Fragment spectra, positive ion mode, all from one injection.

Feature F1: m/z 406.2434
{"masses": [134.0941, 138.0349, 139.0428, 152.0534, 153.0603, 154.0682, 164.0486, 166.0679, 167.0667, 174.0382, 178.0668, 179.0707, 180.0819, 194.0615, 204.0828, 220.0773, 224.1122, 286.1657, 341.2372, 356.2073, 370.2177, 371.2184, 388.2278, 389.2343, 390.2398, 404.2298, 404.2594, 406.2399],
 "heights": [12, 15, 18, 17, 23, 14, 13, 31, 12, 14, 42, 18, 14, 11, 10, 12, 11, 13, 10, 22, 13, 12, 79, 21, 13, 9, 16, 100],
 "ion": ["", "", "C4H11O3S+", "C8H10NS+", "", "C8H12NS+", "", "C9H12NS+", "", "C10H8NS+", "", "", "C13H10N+", "", "", "", "C12H18NOS+", "C18H24NS+", "", "C22H30NOS+ loss of CH6O2", "C23H32NOS+ loss of 2 H2O", "", "C23H34NO2S+ loss of H2O", "", "", "", "", "C23H36NO3S+ (precursor)"]}
Result: C23H36NO3S+; most likely C23H35NO3S as [M+H]+. No structure assigned. This scan alone may not settle the call. (p = 0.73). RT = 5.1 min

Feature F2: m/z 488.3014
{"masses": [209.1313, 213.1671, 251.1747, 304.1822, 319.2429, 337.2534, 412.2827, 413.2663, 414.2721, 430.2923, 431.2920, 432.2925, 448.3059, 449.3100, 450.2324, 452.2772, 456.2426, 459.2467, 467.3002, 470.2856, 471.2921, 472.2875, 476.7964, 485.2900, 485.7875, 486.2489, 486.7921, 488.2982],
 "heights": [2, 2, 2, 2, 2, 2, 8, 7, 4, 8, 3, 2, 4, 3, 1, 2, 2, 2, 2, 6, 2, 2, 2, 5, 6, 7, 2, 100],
 "ion": ["", "", "", "", "", "", "", "C24H38NaO4+ loss of C2H5NO2", "", "", "", "", "", "", "", "", "", "", "", "C26H41NNaO5+ loss of H2O", "", "", "", "", "", "", "", "C26H43NNaO6+ (precursor)"]}
Result: Tentatively glycocholic acid, CC(CCC(=O)NCC(=O)O)C1CCC2C3C(O)CC4CC(O)CCC4(C)C3CC(O)C12C or a related isomer (C26H43NO6, [M+Na]+). Likely class: Steroids and steroid derivatives. (p = 0.60). RT = 4.2 min

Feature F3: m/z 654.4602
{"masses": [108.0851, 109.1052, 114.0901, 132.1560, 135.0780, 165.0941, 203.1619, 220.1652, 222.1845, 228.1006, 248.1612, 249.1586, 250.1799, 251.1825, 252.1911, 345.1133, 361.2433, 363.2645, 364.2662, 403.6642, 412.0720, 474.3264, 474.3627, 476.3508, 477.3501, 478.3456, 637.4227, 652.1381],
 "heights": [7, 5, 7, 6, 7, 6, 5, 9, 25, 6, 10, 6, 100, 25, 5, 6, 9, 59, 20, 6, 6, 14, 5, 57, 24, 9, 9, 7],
 "ion": ["", "", "", "", "C4H11N2O3+", "", "", "C9H22N3O3+", "C14H24NO+", "", "C10H22N3O4+", "", "C15H24NO2+", "", "C10H26N3O4+", "", "C16H33N4O5+", "", "", "", "", "", "", "", "", "", "", ""]}
Result: Tentatively dragonamide A, C#CCCCCC(C)C(=O)N(C)C(C(=O)N(C)C(C(=O)N(C)C(C(=O)N(C)C(Cc1ccccc1)C(N)=O)C(C)C)C(C)C)C(C)C or a related isomer (C37H59N5O5, [M+H]+). Likely class: Carboxylic acids and derivatives. (p = 0.52). RT = 5.4 min.
Chance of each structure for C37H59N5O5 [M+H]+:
- dragonamide A, C#CCCCCC(C)C(=O)N(C)C(C(=O)N(C)C(C(=O)N(C)C(C(=O)N(C)C(Cc1ccccc1)C(N)=O)C(C)C)C(C)C)C(C)C 0.42
- not listed 0.58

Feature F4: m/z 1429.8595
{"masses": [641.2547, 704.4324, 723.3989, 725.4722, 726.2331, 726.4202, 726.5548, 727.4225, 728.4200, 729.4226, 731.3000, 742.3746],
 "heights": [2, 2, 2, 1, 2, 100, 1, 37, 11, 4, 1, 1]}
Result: The ion is C80H114N10NaO12+. Another ion of the same compound would help confirm this. Some main peaks are unassigned, so the spectrum may be mixed. RT = 6.3 min

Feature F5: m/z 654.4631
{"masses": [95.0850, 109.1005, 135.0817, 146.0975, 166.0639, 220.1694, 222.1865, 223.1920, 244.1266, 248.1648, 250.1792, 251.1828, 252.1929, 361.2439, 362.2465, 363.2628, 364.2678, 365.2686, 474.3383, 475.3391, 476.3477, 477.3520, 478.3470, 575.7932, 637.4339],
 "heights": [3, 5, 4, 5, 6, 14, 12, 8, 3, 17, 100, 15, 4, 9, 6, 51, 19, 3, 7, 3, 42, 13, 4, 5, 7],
 "ion": ["", "C8H13+", "C9H11O+", "C10H12N+", "C12H8N+", "C14H22NO+", "C14H24NO+", "C12H23N4+", "", "C15H22NO2+", "", "", "", "C16H33N4O5+", "", "", "", "", "", "", "", "", "", "", "C37H57N4O5+ loss of NH3"]}
Result: Tentatively dragonamide A, C#CCCCCC(C)C(=O)N(C)C(C(=O)N(C)C(C(=O)N(C)C(C(=O)N(C)C(Cc1ccccc1)C(N)=O)C(C)C)C(C)C)C(C)C or a related isomer (C37H59N5O5, [M+H]+). Likely class: Carboxylic acids and derivatives. (p = 0.52). RT = 5.9 min.
Chance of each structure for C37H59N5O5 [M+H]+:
- dragonamide A, C#CCCCCC(C)C(=O)N(C)C(C(=O)N(C)C(C(=O)N(C)C(C(=O)N(C)C(Cc1ccccc1)C(N)=O)C(C)C)C(C)C)C(C)C 0.43
- not listed 0.57

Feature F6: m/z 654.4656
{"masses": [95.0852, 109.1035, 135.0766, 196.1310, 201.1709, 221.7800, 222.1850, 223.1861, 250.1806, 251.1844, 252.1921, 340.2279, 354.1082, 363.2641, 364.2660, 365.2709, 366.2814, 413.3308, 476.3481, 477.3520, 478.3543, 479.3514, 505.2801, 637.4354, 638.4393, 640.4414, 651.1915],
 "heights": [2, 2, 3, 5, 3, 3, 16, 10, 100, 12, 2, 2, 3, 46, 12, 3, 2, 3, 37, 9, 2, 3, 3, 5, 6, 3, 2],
 "ion": ["", "", "", "", "", "", "C14H24NO+", "", "C15H24NO2+", "", "", "", "", "", "", "", "", "", "", "", "", "", "", "C37H57N4O5+ loss of NH3", "", "", ""]}
Result: Tentatively dragonamide A, C#CCCCCC(C)C(=O)N(C)C(C(=O)N(C)C(C(=O)N(C)C(C(=O)N(C)C(Cc1ccccc1)C(N)=O)C(C)C)C(C)C)C(C)C or a related isomer (C37H59N5O5, [M+H]+). Likely class: Carboxylic acids and derivatives. (p = 0.52). RT = 6.5 min.
Chance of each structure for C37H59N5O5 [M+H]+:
- dragonamide A, C#CCCCCC(C)C(=O)N(C)C(C(=O)N(C)C(C(=O)N(C)C(C(=O)N(C)C(Cc1ccccc1)C(N)=O)C(C)C)C(C)C)C(C)C 0.43
- not listed 0.57

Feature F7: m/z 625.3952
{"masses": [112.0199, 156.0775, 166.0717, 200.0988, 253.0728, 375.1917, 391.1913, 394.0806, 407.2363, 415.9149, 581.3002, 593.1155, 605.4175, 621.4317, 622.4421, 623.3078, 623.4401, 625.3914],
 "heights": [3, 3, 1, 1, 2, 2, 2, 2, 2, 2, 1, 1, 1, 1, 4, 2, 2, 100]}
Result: The ion is C32H58NaO10+. Another ion of the same compound would help confirm this. RT = 6.8 min

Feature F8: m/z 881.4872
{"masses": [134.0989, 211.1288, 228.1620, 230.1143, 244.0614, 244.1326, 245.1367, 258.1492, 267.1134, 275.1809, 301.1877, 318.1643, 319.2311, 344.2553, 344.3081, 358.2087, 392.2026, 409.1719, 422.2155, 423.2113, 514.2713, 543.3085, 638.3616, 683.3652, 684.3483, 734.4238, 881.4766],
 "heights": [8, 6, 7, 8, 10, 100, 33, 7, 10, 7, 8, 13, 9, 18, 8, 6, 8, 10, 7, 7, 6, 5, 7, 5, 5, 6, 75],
 "ion": ["C6H16NS+", "", "", "C9H16N3O4+", "", "C15H18NO2+", "", "C16H20NO2+", "", "", "", "", "", "", "", "", "", "", "", "", "", "", "", "", "", "", "C46H69N6O9S+ (precursor)"]}
Result: Tentative composition C46H69N6O9S+. (p = 0.58). RT = 5.8 min.
Chance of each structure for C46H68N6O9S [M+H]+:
- Carriebowmide, CCCC1NC(=O)C(C)NC(=O)C(CC(C)C)N(C)C(=O)C(Cc2ccccc2)NC(=O)C(CC[S+](C)[O-])NC(=O)C(Cc2ccccc2)N(C)C(=O)C(C(C)C)OC(=O)C1C 0.38
- not listed 0.62

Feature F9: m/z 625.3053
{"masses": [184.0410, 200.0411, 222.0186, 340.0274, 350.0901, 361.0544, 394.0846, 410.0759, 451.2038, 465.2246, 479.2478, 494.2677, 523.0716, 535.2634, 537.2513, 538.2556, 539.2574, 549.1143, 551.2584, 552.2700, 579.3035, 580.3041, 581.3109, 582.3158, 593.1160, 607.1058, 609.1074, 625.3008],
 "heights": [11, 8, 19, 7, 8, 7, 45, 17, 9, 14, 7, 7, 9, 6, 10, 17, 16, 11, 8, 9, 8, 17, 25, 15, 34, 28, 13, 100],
 "ion": ["C11H6NO2+", "", "", "", "", "", "C23H12N3O4+", "C23H12N3O5+", "", "", "", "", "", "C34H35N2O4+ loss of C2H6N2O2", "C32H33N4O4+ loss of C4H8O2", "", "C33H35N2O5+ loss of C3H6N2O", "", "C34H35N2O5+ loss of C2H6N2O", "C35H38NO5+ loss of CH3N3O", "C35H39N4O4+ loss of CH2O2", "", "C35H41N4O4+ loss of CO2", "", "", "", "", "C36H41N4O6+ (precursor)"]}
Result: C36H41N4O6+; most likely C36H40N4O6 as [M+H]+. No structure assigned. Likely class: Tetrapyrroles and derivatives. This scan alone may not settle the call. (p = 0.82). RT = 7.3 min

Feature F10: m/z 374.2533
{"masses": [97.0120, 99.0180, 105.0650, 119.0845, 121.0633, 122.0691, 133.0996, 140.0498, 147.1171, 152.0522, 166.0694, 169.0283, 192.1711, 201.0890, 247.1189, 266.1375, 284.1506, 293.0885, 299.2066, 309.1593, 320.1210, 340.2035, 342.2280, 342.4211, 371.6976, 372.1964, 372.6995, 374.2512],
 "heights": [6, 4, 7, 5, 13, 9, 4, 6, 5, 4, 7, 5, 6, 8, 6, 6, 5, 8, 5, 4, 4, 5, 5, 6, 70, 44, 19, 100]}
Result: Tentative composition C23H36NOS+. This scan alone may not settle the call. Some main peaks are unassigned, so the spectrum may be mixed. RT = 6.2 min

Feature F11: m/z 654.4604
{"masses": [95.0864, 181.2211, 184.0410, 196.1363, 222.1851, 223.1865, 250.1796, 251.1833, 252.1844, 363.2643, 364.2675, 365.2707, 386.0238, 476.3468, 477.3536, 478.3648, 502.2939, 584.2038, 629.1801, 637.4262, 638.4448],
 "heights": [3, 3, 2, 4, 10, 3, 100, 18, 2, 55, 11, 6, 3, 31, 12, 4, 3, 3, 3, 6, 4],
 "ion": ["", "", "", "", "C14H24NO+", "", "C15H24NO2+", "", "", "", "", "", "", "", "", "", "", "", "", "C37H57N4O5+ loss of NH3", ""]}
Result: Tentatively dragonamide A, C#CCCCCC(C)C(=O)N(C)C(C(=O)N(C)C(C(=O)N(C)C(C(=O)N(C)C(Cc1ccccc1)C(N)=O)C(C)C)C(C)C)C(C)C or a related isomer (C37H59N5O5, [M+H]+). Likely class: Carboxylic acids and derivatives. (p = 0.52). RT = 6.5 min.
Chance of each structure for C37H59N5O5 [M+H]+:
- dragonamide A, C#CCCCCC(C)C(=O)N(C)C(C(=O)N(C)C(C(=O)N(C)C(C(=O)N(C)C(Cc1ccccc1)C(N)=O)C(C)C)C(C)C)C(C)C 0.43
- not listed 0.57

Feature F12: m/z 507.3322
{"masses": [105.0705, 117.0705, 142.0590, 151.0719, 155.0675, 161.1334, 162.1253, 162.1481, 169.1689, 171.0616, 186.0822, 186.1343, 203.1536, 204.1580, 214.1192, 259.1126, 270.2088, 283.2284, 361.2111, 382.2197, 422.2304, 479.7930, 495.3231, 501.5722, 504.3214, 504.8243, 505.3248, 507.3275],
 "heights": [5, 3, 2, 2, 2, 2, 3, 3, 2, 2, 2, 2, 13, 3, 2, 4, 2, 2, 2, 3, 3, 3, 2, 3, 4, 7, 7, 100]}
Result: Tentative composition C29H47O7+. This scan alone may not settle the call. RT = 7.7 min

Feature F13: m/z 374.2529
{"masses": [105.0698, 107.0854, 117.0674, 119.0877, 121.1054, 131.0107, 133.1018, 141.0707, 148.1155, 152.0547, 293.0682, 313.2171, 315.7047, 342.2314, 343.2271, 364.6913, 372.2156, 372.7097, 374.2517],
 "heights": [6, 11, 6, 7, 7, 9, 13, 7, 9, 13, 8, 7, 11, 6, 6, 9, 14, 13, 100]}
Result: The ion is C23H36NOS+. RT = 7.5 min

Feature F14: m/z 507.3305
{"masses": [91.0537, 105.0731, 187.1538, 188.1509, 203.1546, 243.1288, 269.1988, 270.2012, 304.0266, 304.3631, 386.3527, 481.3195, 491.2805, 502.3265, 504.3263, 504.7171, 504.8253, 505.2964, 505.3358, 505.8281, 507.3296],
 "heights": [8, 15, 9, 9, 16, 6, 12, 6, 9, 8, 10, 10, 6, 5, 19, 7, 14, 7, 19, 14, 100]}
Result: Tentative composition C29H47O7+. This scan alone may not settle the call. RT = 7.5 min

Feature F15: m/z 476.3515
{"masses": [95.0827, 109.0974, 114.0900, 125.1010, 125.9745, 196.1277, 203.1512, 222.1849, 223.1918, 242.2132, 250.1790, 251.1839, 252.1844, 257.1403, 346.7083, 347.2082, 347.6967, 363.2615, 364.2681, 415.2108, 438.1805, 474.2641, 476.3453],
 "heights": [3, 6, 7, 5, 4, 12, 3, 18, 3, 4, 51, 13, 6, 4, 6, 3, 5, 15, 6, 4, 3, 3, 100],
 "ion": ["", "", "C6H12NO+", "", "", "C6H18N3O4+", "", "C14H24NO+", "", "C14H28NO2+", "", "", "", "", "", "", "", "C21H35N2O3+", "", "", "", "", "C27H46N3O4+ (precursor)"]}
Result: C27H46N3O4+; most likely C27H45N3O4 as [M+H]+. No structure assigned. (p = 0.86). RT = 6.6 min.
Chance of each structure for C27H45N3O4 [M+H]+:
- C#CCCCCC(C)C(=O)N(C)C(C(=O)N(C)C(C(=O)N1CCCC1C(C)=O)C(C)C)C(C)C (in silico) 0.21
- not listed 0.79

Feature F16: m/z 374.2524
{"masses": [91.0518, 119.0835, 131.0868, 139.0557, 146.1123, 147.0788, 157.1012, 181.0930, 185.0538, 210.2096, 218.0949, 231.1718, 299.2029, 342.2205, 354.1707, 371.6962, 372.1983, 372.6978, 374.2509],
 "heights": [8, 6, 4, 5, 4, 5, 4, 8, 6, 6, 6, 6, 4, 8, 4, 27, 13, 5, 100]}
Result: Tentative composition C23H36NOS+. This scan alone may not settle the call. RT = 5.7 min

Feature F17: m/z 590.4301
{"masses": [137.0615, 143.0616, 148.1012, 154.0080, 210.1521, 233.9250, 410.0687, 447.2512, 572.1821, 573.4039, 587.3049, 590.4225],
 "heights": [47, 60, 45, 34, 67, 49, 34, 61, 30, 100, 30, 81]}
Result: Tentative composition C31H60NO9+. This scan alone may not settle the call. Some main peaks are unassigned, so the spectrum may be mixed. RT = 7.5 min

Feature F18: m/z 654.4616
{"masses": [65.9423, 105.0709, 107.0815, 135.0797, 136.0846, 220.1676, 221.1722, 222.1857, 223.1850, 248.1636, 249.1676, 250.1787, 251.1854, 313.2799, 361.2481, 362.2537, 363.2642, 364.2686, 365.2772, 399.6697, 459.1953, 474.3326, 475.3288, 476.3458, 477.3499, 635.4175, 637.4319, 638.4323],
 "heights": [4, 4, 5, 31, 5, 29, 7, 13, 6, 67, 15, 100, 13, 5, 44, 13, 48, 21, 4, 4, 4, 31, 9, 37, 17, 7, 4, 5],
 "ion": ["", "C8H9+", "C3H11N2O2+", "C9H11O+", "", "", "", "C14H24NO+", "", "C15H22NO2+", "", "", "", "", "", "", "", "", "", "", "", "", "", "C27H46N3O4+", "", "", "C37H57N4O5+ loss of NH3", "C36H56N5O5+ loss of CH4"]}
Result: C37H60N5O5+; most likely C37H59N5O5 as [M+H]+. No structure assigned. Likely class: Carboxylic acids and derivatives. (p = 0.75). RT = 6.1 min.
Chance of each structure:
- dragonamide A, C#CCCCCC(C)C(=O)N(C)C(C(=O)N(C)C(C(=O)N(C)C(C(=O)N(C)C(Cc1ccccc1)C(N)=O)C(C)C)C(C)C)C(C)C as [M+H]+ 0.18
- C#CCCCC=C(C)C(=O)N(C)C(C(=O)N(C)C(C(=O)N(C)C(C(=O)N(C)C(C=O)Cc1ccccc1)C(C)C)C(C)C)C(C)C as [M+NH4]+ (in silico) 0.05
- not listed 0.77

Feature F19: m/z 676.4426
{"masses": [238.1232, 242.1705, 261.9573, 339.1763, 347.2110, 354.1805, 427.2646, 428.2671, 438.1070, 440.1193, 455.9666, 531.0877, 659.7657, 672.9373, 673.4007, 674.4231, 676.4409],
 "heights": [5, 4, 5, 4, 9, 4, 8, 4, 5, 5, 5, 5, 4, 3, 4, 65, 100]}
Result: The ion is C37H59N5NaO5+. Another ion of the same compound would help confirm this. RT = 6.0 min

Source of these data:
Sample origin: Cyanobacteria
MS platform: maXis
Preparation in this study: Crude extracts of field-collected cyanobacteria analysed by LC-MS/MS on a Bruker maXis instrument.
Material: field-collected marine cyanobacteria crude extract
Method: maXis LC-MS/MS
Data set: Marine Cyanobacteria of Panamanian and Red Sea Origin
Tags: cyanobacteria
